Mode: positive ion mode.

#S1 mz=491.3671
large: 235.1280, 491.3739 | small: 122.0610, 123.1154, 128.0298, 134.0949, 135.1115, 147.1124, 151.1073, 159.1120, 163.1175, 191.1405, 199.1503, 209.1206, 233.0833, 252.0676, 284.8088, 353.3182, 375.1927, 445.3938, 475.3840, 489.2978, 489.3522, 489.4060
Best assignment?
Small ions: 151.1073 C5H15N2O3+, 147.1124 C6H15N2O2+. No formula scored well. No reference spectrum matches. Retention time: 596 s.

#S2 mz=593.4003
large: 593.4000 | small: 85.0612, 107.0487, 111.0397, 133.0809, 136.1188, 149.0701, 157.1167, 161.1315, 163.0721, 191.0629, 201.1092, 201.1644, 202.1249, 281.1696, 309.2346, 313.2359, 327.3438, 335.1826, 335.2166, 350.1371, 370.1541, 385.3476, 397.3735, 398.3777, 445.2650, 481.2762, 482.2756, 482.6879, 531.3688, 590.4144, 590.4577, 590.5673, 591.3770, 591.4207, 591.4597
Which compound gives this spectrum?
Peaks explained: 481.2762 C24H42NaO8+, 335.2166 C18H32NaO4+, 335.1826 C17H28NaO5+, 313.2359 C18H33O4+, 201.1092 C8H18NaO4+, 107.0487 C7H7O+. [M+Na]+ of C32H58O8; best candidate, uncertain: tris(2-ethylhexyl) 2-acetyloxypropane-1,2,3-tricarboxylate, CCCCC(CC)COC(=O)CC(CC(=O)OCC(CC)CCCC)(OC(C)=O)C(=O)OCC(CC)CCCC. Retention time: 595 s.

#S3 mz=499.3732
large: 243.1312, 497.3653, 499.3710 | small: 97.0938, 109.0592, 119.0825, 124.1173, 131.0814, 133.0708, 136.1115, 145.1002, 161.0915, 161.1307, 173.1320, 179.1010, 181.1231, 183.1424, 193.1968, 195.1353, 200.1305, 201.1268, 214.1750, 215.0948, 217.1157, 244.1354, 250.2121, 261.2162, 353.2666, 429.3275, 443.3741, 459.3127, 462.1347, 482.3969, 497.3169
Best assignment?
Tentative composition C30H52NaO4+. A better scan would help confirm this. Much of the strong signal is not assigned to this ion. Retention time: 614 s.

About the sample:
Organism or sample type: Homo sapiens
MS platform: maXis
Study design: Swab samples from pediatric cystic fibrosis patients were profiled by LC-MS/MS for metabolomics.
Clinical group: pediatric cystic fibrosis
Method: maXis LC-MS/MS
Dataset: Pediatric CF samples
Accession: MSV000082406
